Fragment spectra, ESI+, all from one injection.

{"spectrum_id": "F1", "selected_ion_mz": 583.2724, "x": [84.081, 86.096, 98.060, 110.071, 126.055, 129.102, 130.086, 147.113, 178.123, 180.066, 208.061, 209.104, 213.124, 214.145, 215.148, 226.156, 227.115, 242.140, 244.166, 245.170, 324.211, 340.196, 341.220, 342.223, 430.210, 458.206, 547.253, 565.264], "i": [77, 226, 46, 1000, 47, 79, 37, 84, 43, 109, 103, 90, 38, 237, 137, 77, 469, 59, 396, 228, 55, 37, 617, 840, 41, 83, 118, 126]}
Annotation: Small ions: 147.113 C6H15N2O2+, 129.102 C6H13N2O+, 110.071 C5H8N3+, 86.096 C5H12N+, 84.081 C5H10N+. Often a marker: 110.071 (histidine immonium), 86.096 (leucine or isoleucine immonium); isomers are possible. Candidate ion formulas, none certain: C25H39N6O10+ (91% of fragment height). Elutes at 3.1 min.

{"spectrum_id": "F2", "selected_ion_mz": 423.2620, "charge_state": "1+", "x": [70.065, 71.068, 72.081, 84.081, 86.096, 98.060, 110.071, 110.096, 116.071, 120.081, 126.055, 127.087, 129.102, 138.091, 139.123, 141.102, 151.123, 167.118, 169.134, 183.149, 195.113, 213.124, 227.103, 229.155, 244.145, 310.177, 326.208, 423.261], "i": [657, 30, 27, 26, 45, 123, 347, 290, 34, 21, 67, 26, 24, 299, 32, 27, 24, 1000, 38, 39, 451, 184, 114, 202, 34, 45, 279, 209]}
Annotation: Likely formula C21H34N4O5 ([M+H]+, ion C21H35N4O5+). Class: Polypeptides. This scan alone may not settle the call. (p = 0.84). Elutes at 3.1 min.
Ranked candidates for C21H34N4O5 [M+H]+: CC(C)CC(NC(=O)C1CCCN1)C(=O)N1CCCC1C(=O)N1CCCC1C(=O)O (in silico), p=0.06; CCC(C)C(NC(=O)C1CCCN1)C(=O)N1CCCC1C(=O)N1CCCC1C(=O)O (in silico), p=0.05; other, p=0.89
Annotated peaks: 70.065: C4H8N+; 86.096: C5H12N+; 98.060: C5H8NO+; 110.071: C5H8N3+; 110.096: C7H12N+; 126.055: C6H8NO2+; 138.091: C8H12NO+; 167.118: C9H15N2O+; 195.113: C10H15N2O2+; 213.124: C10H17N2O3+; 227.103: C10H15N2O4+; 229.155: C11H21N2O3+; 310.177: C15H24N3O4+; 326.208: C16H28N3O4+; 423.261: C21H35N4O5+ precursor

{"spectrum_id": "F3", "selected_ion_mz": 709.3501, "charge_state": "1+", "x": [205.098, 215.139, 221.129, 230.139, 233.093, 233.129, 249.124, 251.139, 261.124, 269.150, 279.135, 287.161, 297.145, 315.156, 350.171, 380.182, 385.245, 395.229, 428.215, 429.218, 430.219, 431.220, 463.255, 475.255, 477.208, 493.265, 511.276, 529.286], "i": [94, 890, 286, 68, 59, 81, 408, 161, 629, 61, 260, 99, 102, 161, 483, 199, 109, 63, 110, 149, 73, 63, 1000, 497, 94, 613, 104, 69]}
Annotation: Losses from the precursor: C12H20O10 to 385.245. Candidate ion formulas, none certain: C42H49N2O8+ (100% of fragment height). Elutes at 3.1 min.

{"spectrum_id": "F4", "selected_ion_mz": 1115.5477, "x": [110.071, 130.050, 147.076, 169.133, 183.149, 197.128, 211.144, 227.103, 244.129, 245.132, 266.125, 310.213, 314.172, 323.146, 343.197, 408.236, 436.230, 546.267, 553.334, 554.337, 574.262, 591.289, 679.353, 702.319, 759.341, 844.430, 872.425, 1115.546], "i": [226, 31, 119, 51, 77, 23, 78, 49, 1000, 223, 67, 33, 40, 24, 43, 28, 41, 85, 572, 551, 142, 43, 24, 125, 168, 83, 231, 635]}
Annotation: Small ions: 169.133 C9H17N2O+, 147.076 C5H11N2O3+, 110.071 C5H8N3+. Often a marker: 110.071 (histidine immonium); isomers are possible. Elutes at 3.1 min.

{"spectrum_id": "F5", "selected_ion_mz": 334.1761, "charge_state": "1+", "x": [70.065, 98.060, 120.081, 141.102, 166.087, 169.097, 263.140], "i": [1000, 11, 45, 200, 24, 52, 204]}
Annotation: [M+H]+ of C17H23N3O4; probably Ala-Pro-Phe, CC(N)C(=O)N1CCCC1C(=O)NC(Cc1ccccc1)C(=O)O or a near isomer. Class: Polypeptides. (p = 0.75). Elutes at 3.2 min.
Ranked candidates for C17H23N3O4 [M+H]+: Ala-Pro-Phe, CC(N)C(=O)N1CCCC1C(=O)NC(Cc1ccccc1)C(=O)O, p=0.75; other, p=0.25
Annotated peaks: 70.065: C4H8N+; 120.081: C8H10N+; 141.102: C7H13N2O+; 169.097: C8H13N2O2+; 263.140: C14H19N2O3+

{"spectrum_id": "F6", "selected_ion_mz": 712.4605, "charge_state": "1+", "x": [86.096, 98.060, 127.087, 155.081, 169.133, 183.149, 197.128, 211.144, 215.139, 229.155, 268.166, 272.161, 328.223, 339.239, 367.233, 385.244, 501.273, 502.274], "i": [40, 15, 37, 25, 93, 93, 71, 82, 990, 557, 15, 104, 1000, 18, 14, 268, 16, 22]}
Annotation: Likely formula C34H61N7O9 ([M+H]+, ion C34H62N7O9+). (p = 0.77). Elutes at 3.2 min.
Annotated peaks: 86.096: C5H12N+; 169.133: C9H17N2O+; 183.149: C10H19N2O+; 197.128: C10H17N2O2+; 211.144: C11H19N2O2+; 215.139: C10H19N2O3+; 229.155: C11H21N2O3+; 272.161: C12H22N3O4+; 328.223: C16H30N3O4+

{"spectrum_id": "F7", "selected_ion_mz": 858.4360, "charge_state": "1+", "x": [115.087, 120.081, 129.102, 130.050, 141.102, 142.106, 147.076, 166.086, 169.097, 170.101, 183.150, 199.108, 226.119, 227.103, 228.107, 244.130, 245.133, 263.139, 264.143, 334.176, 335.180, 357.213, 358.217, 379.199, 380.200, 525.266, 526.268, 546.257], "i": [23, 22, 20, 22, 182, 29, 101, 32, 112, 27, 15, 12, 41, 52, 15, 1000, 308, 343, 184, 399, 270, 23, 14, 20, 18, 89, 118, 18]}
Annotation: Likely formula C20H28N4O6 ([2M+NH4]+, ion C40H60N9O12+). Class: Polypeptides. This ion alone may not settle the call. (p = 0.88). Elutes at 3.2 min.
Annotated peaks: 141.102: C7H13N2O+; 147.076: C5H11N2O3+; 169.097: C8H13N2O2+; 226.119: C10H16N3O3+; 227.103: C10H15N2O4+; 263.139: C14H19N2O3+

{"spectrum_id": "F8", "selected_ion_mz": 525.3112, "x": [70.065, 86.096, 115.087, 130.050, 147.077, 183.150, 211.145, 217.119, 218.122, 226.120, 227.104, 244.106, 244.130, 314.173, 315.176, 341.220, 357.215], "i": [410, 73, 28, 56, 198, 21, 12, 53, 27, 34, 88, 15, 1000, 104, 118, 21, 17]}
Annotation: Best ion formula, uncertain: C26H45N4O5S+. (p = 0.51). Elutes at 3.2 min.
Annotated peaks: 70.065: C4H8N+; 86.096: C5H12N+; 130.050: C5H8NO3+; 147.077: C5H11N2O3+; 217.119: C9H17N2O4+; 227.104: C10H15N2O4+; 315.176: C18H25N3S+•

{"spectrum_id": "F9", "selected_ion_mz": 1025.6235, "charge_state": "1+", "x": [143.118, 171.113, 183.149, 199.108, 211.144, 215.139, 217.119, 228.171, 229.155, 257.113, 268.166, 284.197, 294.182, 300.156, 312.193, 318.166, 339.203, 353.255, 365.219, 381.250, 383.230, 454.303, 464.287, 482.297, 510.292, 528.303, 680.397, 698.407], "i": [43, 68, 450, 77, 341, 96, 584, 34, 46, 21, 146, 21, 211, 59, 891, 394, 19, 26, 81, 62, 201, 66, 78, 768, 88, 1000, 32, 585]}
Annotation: Best ion formula, uncertain: C46H86N10NaO14+. This ion alone may not settle the call. (p = 0.71). Elutes at 3.2 min.
Annotated peaks: 143.118: C7H15N2O+; 171.113: C8H15N2O2+; 183.149: C10H19N2O+; 199.108: C9H15N2O3+; 211.144: C11H19N2O2+; 215.139: C10H19N2O3+; 229.155: C11H21N2O3+

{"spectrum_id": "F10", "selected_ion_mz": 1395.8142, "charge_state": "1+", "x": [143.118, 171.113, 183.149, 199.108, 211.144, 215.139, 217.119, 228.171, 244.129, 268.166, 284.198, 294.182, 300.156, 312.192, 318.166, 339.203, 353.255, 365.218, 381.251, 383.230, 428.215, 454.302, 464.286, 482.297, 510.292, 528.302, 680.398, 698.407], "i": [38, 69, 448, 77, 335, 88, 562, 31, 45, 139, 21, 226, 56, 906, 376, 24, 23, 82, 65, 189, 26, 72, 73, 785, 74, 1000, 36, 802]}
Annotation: Likely formula C32H55N7O10 ([2M+H]+, ion C64H111N14O20+). This ion alone may not settle the call. (p = 0.74). Elutes at 3.2 min.
Annotated peaks: 171.113: C8H15N2O2+; 183.149: C10H19N2O+; 199.108: C9H15N2O3+; 211.144: C11H19N2O2+; 215.139: C10H19N2O3+; 217.119: C9H17N2O4+; 244.129: C10H18N3O4+; 268.166: C13H22N3O3+; 294.182: C15H24N3O3+

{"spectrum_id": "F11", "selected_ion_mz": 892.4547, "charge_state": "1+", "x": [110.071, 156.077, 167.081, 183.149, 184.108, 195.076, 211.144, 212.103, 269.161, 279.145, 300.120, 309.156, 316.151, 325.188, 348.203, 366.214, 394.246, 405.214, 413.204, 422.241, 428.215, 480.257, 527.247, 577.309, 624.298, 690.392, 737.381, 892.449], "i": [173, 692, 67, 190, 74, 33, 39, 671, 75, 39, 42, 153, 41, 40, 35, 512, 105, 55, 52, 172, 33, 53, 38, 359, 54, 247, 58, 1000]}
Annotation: Small ions: 167.081 C8H11N2O2+, 156.077 C6H10N3O2+, 110.071 C5H8N3+. Often a marker: 110.071 (histidine immonium); isomers are possible. Elutes at 3.2 min.

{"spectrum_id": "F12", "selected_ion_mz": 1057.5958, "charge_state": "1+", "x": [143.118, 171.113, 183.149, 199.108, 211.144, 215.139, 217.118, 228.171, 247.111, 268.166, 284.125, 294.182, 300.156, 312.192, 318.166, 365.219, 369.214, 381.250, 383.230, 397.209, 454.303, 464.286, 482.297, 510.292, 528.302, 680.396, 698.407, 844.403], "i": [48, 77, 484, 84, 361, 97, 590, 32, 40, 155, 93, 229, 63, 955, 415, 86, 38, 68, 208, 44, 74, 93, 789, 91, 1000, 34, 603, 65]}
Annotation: Best ion formula, uncertain: C46H81N12O16+. This ion alone may not settle the call. (p = 0.58). Elutes at 3.2 min.
Annotated peaks: 143.118: C7H15N2O+; 171.113: C8H15N2O2+; 183.149: C10H19N2O+; 199.108: C9H15N2O3+; 211.144: C11H19N2O2+; 215.139: C10H19N2O3+; 217.118: C9H17N2O4+; 268.166: C13H22N3O3+; 294.182: C15H24N3O3+; 844.403: C35H58N9O15+

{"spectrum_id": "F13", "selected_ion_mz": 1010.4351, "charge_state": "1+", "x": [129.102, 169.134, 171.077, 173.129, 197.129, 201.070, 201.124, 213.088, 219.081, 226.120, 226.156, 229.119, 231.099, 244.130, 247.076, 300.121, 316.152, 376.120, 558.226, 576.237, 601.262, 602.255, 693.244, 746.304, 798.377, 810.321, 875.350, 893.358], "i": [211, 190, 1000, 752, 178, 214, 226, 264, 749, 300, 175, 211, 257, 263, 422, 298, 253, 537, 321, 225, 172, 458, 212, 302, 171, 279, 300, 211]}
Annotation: Small ions: 171.077 C7H11N2O3+, 169.134 C9H17N2O+, 129.102 C6H13N2O+. Elutes at 3.2 min.

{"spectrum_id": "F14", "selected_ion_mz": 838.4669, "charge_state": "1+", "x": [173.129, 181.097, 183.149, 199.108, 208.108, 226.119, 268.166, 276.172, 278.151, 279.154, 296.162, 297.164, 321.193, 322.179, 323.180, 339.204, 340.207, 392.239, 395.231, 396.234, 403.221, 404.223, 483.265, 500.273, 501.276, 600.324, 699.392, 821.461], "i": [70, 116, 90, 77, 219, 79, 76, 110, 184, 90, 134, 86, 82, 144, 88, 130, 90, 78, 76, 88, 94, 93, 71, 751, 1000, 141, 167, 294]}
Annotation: Small ions: 173.129 C8H17N2O2+. Elutes at 3.3 min.

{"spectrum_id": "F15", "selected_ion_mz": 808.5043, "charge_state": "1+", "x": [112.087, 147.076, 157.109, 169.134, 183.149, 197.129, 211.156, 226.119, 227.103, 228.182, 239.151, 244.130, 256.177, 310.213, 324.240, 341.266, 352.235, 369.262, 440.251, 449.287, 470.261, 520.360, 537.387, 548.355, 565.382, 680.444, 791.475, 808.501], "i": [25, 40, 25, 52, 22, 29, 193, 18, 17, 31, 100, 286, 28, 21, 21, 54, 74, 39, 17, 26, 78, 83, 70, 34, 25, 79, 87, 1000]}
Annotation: Losses from the precursor: NH3 to 791.475. Small ions: 169.134 C9H17N2O+, 157.109 C6H13N4O+, 147.076 C5H11N2O3+, 112.087 C5H10N3+. Elutes at 3.3 min.

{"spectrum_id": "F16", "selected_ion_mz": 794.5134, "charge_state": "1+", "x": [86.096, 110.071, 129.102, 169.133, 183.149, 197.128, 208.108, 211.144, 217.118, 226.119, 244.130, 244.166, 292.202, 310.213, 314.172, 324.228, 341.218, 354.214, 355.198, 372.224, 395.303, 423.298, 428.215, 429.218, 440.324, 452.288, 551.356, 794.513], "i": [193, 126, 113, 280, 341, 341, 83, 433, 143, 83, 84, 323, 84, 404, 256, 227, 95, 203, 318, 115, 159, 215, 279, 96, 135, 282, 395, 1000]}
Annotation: Small ions: 169.133 C9H17N2O+, 129.102 C6H13N2O+, 110.071 C5H8N3+, 86.096 C5H12N+. Often a marker: 110.071 (histidine immonium), 86.096 (leucine or isoleucine immonium); isomers are possible. Elutes at 3.3 min.

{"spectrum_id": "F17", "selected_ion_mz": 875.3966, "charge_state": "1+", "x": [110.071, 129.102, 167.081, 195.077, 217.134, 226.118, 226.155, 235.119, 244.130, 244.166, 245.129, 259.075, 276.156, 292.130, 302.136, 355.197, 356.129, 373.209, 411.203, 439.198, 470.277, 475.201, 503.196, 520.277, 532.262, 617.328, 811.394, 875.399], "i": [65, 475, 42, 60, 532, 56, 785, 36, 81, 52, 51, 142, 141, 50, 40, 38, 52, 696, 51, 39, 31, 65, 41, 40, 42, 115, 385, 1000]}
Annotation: Small ions: 167.081 C8H11N2O2+, 129.102 C6H13N2O+, 110.071 C5H8N3+. Elutes at 3.3 min.

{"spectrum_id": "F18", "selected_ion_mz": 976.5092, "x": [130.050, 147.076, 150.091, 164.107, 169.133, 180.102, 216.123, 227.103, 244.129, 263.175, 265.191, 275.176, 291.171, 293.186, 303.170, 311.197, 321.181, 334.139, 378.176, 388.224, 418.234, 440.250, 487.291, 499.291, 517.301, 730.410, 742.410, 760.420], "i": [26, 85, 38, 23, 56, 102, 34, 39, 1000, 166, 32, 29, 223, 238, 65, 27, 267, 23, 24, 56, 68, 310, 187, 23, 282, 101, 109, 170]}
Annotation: Small ions: 169.133 C9H17N2O+, 147.076 C5H11N2O3+. Elutes at 3.3 min.

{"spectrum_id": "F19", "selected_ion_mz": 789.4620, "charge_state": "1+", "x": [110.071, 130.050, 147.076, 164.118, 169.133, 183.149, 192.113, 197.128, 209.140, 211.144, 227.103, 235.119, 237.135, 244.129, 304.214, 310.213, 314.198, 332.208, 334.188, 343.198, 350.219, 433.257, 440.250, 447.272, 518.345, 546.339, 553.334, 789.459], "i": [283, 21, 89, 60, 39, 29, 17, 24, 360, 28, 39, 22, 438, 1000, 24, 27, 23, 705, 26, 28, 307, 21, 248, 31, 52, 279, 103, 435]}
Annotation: Small ions: 164.118 C9H14N3+, 147.076 C5H11N2O3+, 110.071 C5H8N3+. Often a marker: 110.071 (histidine immonium); isomers are possible. Elutes at 3.3 min.

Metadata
Sample origin: Escherichia coli
Mass spectrometer: Orbitrap ID-X
Medium: LB
Method: Orbitrap ID-X LC-MS/MS
Extract: XAD resin
Data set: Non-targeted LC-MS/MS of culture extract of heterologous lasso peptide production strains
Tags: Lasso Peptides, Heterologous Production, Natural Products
